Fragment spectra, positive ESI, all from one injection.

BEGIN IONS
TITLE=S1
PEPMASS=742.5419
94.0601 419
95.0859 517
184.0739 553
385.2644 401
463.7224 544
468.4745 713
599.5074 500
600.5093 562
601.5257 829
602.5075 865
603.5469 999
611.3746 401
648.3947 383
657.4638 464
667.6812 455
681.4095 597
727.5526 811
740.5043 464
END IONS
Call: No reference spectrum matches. Formula: undetermined. Mass differences fit C2H8NO4P to 601.5257. Small ions: 95.0859 C7H11+. tR 695 s.

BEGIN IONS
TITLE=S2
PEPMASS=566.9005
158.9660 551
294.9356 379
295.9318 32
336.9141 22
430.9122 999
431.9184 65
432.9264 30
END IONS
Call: Reads as inorganic or metal-containing ion. tR 809 s.

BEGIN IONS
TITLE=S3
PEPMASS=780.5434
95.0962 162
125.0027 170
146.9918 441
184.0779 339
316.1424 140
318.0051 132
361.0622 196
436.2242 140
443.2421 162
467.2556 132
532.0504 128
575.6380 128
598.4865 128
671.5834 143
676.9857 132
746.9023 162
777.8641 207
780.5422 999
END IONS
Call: Tentative composition C42H80NNaO8P+. This ion alone may not settle the call. tR 485 s.

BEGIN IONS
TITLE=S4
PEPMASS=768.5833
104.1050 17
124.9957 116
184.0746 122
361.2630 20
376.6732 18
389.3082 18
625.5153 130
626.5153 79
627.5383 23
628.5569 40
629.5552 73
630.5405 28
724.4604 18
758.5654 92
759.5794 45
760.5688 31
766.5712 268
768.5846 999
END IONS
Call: Tentative composition C44H83NO7P+. tR 653 s.

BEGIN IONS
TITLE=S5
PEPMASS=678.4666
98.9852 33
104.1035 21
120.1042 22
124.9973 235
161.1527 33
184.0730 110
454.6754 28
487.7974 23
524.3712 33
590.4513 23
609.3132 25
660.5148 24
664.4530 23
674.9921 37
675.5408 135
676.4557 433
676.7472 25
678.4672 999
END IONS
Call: Tentative composition C35H69NO9P+. tR 572 s.

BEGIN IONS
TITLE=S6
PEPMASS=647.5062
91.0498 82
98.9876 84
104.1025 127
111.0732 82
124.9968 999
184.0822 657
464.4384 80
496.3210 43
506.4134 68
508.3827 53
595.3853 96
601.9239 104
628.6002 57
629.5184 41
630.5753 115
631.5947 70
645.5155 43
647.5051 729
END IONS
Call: Ion C35H72N2O6P+, likely [M+H]+ of C35H71N2O6P; structure open. Likely class: Sphingolipids. tR 584 s.

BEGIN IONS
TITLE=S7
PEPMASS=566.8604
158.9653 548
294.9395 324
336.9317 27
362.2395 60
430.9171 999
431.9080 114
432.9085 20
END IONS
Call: Reads as inorganic or metal-containing ion. tR 900 s.

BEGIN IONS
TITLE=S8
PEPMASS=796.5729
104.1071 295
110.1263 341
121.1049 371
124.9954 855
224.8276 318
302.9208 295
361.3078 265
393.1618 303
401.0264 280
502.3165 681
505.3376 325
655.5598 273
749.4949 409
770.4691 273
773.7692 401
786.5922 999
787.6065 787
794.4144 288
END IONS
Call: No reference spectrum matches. Formula: undetermined. Mass differences fit C2H8NO4P to 655.5598. Small ions: 104.1071 C5H14NO+. tR 554 s.

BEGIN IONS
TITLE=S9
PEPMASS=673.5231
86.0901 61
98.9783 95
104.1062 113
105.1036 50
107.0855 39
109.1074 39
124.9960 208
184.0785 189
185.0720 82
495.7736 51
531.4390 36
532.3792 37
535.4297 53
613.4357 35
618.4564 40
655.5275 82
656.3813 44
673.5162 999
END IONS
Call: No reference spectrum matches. Formula: undetermined. Small ions: 107.0855 C8H11+, 104.1062 C5H14NO+. tR 628 s.

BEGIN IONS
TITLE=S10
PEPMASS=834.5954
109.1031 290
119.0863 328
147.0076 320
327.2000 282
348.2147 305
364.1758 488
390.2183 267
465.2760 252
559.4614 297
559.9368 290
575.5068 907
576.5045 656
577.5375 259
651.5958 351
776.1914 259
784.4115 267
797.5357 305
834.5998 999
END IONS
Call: Tentative composition C48H85NO8P+. tR 525 s.

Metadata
Species: Homo sapiens
Mass spectrometer: micrOTOF-Q II
Study design: Metabolomics and lipidomics of cells infected with SARS-CoV-2 to find biomarkers of the inflammatory condition.
This injection: method: HPLC-MS, micrOTOF-Q II
Study: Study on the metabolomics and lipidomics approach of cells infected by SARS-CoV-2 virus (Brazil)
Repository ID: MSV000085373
